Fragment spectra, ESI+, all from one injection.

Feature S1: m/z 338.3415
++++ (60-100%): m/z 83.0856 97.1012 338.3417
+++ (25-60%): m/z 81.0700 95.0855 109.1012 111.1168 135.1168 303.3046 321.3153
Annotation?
C22H44NO+; most likely C22H43NO as [M+H]+. No structure assigned. Likely class: Fatty Acyls. (p = 0.98). Retention time: 12.4 min.

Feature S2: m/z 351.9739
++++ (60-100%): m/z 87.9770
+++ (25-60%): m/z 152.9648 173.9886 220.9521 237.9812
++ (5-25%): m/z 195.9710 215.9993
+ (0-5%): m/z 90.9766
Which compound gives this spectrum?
Likely inorganic or metal-containing ion. (p = 0.80). Retention time: 12.5 min.

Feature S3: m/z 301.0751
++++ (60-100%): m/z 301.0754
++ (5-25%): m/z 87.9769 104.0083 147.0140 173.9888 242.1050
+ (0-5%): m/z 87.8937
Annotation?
Tentative composition C14H13N4O2S+. This scan alone may not settle the call. Retention time: 12.4 min.

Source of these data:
Source given for the study: environmental samples
Mass spectrometer: Q Exactive
Material: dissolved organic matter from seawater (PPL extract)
Extract: solid phase extraction (PPL), methanol
Method: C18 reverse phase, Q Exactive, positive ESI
Title: Lab ETNP 2017 and 2018
Tags: DOM, marine metabolomes
MassIVE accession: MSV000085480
